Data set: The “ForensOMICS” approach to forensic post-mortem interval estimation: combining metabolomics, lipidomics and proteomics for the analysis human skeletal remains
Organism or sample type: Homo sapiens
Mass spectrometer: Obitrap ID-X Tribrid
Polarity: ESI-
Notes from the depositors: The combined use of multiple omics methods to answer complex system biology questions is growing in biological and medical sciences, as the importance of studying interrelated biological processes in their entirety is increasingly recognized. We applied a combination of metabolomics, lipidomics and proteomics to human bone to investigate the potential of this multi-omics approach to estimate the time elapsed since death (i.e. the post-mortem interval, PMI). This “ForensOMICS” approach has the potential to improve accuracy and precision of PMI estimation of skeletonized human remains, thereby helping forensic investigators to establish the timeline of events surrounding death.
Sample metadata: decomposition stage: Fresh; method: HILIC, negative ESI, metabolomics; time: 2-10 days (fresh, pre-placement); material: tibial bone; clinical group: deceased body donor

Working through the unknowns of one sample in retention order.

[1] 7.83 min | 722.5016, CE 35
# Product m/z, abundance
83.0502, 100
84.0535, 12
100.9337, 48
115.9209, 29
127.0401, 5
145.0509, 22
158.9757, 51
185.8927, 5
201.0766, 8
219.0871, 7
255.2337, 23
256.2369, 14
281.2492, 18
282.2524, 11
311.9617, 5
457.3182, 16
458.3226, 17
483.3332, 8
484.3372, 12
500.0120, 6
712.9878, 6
Not annotated. The spectrum may be mixed.

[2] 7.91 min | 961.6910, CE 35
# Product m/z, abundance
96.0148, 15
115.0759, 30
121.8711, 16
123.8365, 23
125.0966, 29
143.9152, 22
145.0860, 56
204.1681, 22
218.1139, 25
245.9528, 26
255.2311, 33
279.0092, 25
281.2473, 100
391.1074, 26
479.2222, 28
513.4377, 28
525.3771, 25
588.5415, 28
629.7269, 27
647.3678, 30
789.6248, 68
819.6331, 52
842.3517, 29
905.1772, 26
Not annotated. The spectrum may be mixed.

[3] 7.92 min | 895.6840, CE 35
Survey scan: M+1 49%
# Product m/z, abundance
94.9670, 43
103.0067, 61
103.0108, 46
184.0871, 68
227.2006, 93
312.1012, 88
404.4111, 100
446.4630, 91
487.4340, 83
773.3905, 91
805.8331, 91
Tentative composition C52H95O11-. Another ion of the same compound would help confirm this. Some main peaks are unassigned, so the spectrum may be mixed.

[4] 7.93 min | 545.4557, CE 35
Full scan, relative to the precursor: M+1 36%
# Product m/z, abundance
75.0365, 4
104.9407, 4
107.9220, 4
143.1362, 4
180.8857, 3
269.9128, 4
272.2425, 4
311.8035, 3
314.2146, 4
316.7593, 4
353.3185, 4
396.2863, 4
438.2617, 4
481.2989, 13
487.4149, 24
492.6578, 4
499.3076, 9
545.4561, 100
Tentative composition C35H61O4-.

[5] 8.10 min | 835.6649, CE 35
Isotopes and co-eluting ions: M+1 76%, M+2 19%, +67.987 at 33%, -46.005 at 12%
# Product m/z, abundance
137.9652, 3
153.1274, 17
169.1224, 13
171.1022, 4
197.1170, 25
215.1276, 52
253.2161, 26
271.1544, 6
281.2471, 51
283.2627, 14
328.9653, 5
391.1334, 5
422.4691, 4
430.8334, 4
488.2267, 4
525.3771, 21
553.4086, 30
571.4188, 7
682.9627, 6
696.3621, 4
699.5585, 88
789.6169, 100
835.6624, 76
Tentative composition C50H91O9-. Estimated probability 0.88.
Fragment ions: 153.1274 C10H17O-; 169.1224 C10H17O2-; 171.1022 C9H15O3-; 197.1170 C11H17O3-; 215.1276 C11H19O4-; 253.2161 C16H29O2-; 271.1544 C14H23O5-; 281.2471 C18H33O2-; 283.2627 C18H35O2-; 525.3771 C30H53O7-; 553.4086 C32H57O7-; 571.4188 C32H59O8-; 835.6624 C50H91O9- precursor

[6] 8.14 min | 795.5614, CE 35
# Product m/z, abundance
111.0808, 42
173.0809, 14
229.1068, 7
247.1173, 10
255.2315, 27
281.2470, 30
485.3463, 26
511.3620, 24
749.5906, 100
Unassigned. The spectrum may be mixed.

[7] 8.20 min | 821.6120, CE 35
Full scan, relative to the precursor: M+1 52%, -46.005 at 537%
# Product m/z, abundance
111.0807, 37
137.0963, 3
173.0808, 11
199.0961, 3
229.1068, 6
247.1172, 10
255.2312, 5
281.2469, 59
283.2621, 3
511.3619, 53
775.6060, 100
Tentative composition C48H85O10-. Estimated probability 0.62.
Fragment ions: 111.0807 C7H11O-; 173.0808 C8H13O4-; 229.1068 C11H17O5-; 247.1172 C11H19O6-; 255.2312 C16H31O2-; 281.2469 C18H33O2-; 511.3619 C29H51O7-; 775.6060 C47H83O8-

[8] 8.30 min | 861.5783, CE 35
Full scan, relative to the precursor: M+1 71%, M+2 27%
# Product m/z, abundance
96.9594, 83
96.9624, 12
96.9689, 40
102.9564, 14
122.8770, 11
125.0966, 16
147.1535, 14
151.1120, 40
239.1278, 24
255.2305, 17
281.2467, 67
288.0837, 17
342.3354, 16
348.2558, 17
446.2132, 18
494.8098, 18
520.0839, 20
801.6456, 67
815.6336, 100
No confident match or formula.

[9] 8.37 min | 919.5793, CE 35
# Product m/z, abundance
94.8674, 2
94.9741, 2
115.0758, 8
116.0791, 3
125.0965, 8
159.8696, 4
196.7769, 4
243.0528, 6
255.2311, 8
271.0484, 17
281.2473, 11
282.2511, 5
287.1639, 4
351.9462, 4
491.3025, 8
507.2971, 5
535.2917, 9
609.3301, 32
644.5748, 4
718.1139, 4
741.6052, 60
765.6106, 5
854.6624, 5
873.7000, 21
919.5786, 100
Unknown. The spectrum may be mixed.

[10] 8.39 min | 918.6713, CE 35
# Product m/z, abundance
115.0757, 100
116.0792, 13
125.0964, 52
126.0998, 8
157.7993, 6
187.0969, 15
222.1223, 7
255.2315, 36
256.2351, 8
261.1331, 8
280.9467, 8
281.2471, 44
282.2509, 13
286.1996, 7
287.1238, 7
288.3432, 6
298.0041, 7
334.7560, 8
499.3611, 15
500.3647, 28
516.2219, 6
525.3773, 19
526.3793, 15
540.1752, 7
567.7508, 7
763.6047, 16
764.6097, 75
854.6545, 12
Unassigned. The spectrum may be mixed.

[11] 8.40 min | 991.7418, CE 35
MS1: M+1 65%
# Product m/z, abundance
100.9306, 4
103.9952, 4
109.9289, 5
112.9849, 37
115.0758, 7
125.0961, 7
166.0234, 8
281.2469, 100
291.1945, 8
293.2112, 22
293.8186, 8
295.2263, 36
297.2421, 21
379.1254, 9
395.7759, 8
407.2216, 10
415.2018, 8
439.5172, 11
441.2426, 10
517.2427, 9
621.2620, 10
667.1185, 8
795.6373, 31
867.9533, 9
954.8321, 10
Not annotated.

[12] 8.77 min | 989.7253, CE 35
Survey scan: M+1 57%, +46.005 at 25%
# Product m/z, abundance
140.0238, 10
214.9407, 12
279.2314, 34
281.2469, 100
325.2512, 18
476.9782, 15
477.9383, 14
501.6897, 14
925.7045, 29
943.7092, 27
Tentative composition C58H101O12-. Another ion of the same compound would help confirm this. Estimated probability 0.56.
Fragment ions: 279.2314 C18H31O2-; 281.2469 C18H33O2-; 325.2512 C23H33O-

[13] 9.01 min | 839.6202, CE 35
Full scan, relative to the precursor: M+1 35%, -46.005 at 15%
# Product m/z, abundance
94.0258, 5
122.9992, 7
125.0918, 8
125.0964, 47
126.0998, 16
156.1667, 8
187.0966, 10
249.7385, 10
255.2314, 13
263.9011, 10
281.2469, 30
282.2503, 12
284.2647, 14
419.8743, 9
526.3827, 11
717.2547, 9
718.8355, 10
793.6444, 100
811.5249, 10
Tentative composition C45H89N2NaO8P-. Another ion of the same compound would help confirm this.

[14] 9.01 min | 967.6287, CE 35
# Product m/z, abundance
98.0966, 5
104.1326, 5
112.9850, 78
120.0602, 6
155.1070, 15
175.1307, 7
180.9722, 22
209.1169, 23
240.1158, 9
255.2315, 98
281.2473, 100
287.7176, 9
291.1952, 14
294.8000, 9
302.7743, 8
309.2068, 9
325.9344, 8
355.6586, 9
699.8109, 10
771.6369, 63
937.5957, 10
No confident match or formula. The spectrum may be mixed.

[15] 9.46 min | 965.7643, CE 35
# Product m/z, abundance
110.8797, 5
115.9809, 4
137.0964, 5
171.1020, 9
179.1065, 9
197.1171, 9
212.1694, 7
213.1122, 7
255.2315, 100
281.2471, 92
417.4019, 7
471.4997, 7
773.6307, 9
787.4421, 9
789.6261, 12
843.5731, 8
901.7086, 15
No confident match or formula. The spectrum may be mixed.

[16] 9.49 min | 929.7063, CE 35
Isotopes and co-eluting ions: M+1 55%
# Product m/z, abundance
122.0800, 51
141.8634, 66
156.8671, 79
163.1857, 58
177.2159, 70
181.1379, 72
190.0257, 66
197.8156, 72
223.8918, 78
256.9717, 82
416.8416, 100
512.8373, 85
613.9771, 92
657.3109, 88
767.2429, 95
Tentative composition C56H97O10-. Another ion of the same compound would help confirm this. Some main peaks are unassigned, so the spectrum may be mixed.

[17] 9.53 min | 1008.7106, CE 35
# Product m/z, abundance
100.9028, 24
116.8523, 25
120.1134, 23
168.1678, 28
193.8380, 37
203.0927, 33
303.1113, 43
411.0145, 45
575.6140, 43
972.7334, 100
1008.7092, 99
Neutral losses: HCl to 972.7334. The spectrum may be mixed.

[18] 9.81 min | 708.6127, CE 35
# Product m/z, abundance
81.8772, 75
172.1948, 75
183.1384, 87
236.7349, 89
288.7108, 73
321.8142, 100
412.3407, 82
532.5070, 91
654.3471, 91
Tentative composition C43H82NO6-. Another ion of the same compound would help confirm this. Some main peaks are unassigned, so the spectrum may be mixed. The spectrum may be mixed.

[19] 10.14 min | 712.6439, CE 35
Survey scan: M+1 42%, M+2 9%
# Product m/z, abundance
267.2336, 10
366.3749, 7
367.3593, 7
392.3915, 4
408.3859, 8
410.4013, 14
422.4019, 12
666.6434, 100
Tentative composition C43H86NO6-. Another ion of the same compound would help confirm this.
